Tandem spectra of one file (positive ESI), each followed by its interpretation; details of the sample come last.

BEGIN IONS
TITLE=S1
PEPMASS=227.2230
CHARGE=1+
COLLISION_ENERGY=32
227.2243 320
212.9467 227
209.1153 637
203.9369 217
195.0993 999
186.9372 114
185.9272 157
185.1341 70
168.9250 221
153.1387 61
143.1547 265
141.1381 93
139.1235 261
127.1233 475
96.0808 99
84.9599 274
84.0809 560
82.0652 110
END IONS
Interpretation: Ion formula probably C12H27N4+. The spectrum may be mixed. Observed at 9.6 min.

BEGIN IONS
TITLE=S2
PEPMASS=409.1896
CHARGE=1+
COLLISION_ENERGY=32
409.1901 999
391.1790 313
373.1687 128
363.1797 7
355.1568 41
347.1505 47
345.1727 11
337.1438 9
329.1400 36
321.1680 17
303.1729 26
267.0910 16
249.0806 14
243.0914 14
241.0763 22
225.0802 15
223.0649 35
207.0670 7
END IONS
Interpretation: Reads as metal adduct ion. Observed at 9.6 min.

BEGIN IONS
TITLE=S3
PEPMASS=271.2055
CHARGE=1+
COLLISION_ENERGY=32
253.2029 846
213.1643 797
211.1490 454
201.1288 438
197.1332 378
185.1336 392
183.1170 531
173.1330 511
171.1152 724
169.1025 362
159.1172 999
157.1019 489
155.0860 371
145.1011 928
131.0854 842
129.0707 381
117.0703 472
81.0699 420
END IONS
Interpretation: Fragments with one fitting formula: 173.1330 C13H17+, 159.1172 C12H15+, 157.1019 C12H13+, 155.0860 C12H11+, 145.1011 C11H13+, 131.0854 C10H11+, 117.0703 C9H9+, 81.0699 C6H9+. Observed at 9.6 min.

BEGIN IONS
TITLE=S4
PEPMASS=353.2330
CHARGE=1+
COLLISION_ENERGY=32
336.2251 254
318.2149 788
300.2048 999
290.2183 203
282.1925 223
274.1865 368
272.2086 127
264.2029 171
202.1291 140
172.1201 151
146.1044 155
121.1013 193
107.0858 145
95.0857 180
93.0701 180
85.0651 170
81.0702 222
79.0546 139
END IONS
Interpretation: The ion is C20H33O5+. A better scan would help confirm this. Some main peaks are unassigned, so the spectrum may be mixed. Observed at 9.6 min.

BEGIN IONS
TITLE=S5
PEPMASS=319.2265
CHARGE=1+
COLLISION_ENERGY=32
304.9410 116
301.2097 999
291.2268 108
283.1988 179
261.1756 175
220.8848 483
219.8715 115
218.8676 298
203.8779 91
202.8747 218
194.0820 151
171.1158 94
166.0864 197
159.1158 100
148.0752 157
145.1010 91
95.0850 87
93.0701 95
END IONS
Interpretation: Fragments with one fitting formula: 145.1010 C11H13+, 95.0850 C7H11+, 93.0701 C7H9+. The spectrum may be mixed. Observed at 9.6 min.

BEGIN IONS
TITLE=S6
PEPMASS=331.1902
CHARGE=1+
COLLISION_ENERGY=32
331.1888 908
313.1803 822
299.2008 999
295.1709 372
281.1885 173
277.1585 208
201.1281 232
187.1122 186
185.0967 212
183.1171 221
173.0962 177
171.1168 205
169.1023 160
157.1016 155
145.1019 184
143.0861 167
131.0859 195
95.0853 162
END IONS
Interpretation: The ion is C20H27O4+. Observed at 9.6 min.
Peak assignments: 331.1888: C20H27O4+ (precursor); 313.1803: C20H25O3+ (loss of H2O); 277.1585: C20H21O+ (loss of 3 H2O); 201.1281: C14H17O+; 187.1122: C13H15O+; 185.0967: C13H13O+; 183.1171: C14H15+; 173.0962: C12H13O+; 171.1168: C13H15+; 169.1023: C13H13+; 157.1016: C12H13+; 145.1019: C11H13+; 143.0861: C11H11+; 131.0859: C10H11+; 95.0853: C7H11+

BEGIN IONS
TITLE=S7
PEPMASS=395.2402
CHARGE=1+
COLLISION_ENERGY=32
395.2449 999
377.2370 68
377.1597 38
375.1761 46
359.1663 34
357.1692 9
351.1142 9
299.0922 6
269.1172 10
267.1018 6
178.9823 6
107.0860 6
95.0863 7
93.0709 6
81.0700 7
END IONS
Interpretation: Fragments with one fitting formula: 107.0860 C8H11+, 81.0700 C6H9+. Observed at 9.5 min.

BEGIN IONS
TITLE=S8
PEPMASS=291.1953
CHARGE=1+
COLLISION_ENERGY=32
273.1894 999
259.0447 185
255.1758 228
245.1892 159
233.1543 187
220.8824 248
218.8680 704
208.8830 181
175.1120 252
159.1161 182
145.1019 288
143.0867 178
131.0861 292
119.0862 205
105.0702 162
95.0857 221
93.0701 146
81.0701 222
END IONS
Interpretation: The ion is C18H27O3+. The spectrum may be mixed. Observed at 9.6 min.

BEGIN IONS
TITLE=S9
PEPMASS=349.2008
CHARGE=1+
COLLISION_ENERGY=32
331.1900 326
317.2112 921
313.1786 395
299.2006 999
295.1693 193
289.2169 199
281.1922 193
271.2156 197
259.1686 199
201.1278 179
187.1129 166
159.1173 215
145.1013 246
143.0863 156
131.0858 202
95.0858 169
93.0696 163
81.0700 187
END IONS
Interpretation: The ion is C20H29O5+. The spectrum may be mixed. Observed at 9.6 min.
Peak assignments: 331.1900: C20H27O4+ (loss of H2O); 295.1693: C20H23O2+ (loss of 3 H2O); 259.1686: C17H23O2+ (loss of C3H6O3); 201.1278: C14H17O+; 159.1173: C12H15+; 145.1013: C11H13+; 143.0863: C11H11+; 131.0858: C10H11+; 95.0858: C7H11+; 93.0696: C7H9+; 81.0700: C6H9+

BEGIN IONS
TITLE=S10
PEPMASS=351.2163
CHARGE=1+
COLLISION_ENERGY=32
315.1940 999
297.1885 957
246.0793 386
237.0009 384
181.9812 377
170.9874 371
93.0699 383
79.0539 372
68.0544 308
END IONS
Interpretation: The ion is C20H31O5+. A better scan would help confirm this. Observed at 9.6 min.

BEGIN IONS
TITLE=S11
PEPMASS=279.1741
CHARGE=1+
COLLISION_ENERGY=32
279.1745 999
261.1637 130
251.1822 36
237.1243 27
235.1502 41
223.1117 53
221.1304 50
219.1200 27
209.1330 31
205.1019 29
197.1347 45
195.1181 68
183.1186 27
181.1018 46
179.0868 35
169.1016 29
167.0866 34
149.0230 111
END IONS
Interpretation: The ion is C20H23O+. Another ion of the same compound would help confirm this. Observed at 9.6 min.

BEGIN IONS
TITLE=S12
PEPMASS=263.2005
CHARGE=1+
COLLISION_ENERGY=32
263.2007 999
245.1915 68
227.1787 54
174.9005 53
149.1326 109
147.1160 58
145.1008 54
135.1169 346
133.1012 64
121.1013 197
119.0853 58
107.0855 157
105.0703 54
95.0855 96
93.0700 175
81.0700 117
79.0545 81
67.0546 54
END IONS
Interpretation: Tentatively the lipid FA 17:3;O (C17H28O3, [M+H-H2O]+). Observed at 9.6 min.
Peak assignments: 263.2007: C17H27O2+ (precursor); 227.1787: C17H23+ (loss of 2 H2O); 149.1326: C11H17+; 147.1160: C11H15+; 145.1008: C11H13+; 135.1169: C10H15+; 133.1012: C10H13+; 121.1013: C9H13+; 119.0853: C9H11+; 107.0855: C8H11+; 105.0703: C8H9+; 95.0855: C7H11+; 93.0700: C7H9+; 81.0700: C6H9+; 79.0545: C6H7+; 67.0546: C5H7+

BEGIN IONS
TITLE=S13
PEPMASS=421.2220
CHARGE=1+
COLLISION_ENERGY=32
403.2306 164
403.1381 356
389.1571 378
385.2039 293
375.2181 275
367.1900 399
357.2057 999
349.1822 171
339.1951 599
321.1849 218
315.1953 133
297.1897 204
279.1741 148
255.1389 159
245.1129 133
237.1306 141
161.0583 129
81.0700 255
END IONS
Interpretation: Ion formula probably C23H33O7+. Observed at 9.6 min.
Peak assignments: 375.2181: C22H31O5+ (loss of CH2O2); 367.1900: C23H27O4+ (loss of 3 H2O); 357.2057: C22H29O4+ (loss of CH2O2 + H2O); 339.1951: C22H27O3+ (loss of CH6O4); 321.1849: C22H25O2+; 315.1953: C20H27O3+; 279.1741: C20H23O+; 255.1389: C17H19O2+; 81.0700: C6H9+

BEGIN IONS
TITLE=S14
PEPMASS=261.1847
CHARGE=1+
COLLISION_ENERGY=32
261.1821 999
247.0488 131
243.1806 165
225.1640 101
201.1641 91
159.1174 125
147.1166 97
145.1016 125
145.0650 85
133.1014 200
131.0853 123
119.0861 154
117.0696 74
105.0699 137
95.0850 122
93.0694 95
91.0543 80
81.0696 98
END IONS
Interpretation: Losses from the precursor: 2 H2O to 225.1640, C2H4O2 to 201.1641. Fragments with one fitting formula: 159.1174 C12H15+, 147.1166 C11H15+, 145.1016 C11H13+, 133.1014 C10H13+, 131.0853 C10H11+, 119.0861 C9H11+, 117.0696 C9H9+, 105.0699 C8H9+, 95.0850 C7H11+, 93.0694 C7H9+, 91.0543 C7H7+, 81.0696 C6H9+. Observed at 9.6 min.

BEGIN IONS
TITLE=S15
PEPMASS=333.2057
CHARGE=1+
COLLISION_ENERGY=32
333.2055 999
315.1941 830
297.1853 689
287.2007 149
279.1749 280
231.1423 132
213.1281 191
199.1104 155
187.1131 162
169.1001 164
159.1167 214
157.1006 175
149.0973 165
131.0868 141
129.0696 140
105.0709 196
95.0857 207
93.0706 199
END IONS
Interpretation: The ion is C20H29O4+. Observed at 9.6 min.
Peak assignments: 333.2055: C20H29O4+ (precursor); 297.1853: C20H25O2+ (loss of 2 H2O); 287.2007: C19H27O2+ (loss of CH2O2); 279.1749: C20H23O+ (loss of 3 H2O); 213.1281: C15H17O+; 159.1167: C12H15+; 157.1006: C12H13+; 129.0696: C10H9+; 105.0709: C8H9+; 95.0857: C7H11+; 93.0706: C7H9+

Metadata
Organism: Homo sapiens
Mass spectrometer: Thermo Q Exactive HF-X Orbitrap
Preparation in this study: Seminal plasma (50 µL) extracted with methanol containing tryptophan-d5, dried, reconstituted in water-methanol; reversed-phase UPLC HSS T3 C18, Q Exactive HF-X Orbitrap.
Birth outcome: Live birth
Clinical group: low semen quality
Material: seminal plasma
Sample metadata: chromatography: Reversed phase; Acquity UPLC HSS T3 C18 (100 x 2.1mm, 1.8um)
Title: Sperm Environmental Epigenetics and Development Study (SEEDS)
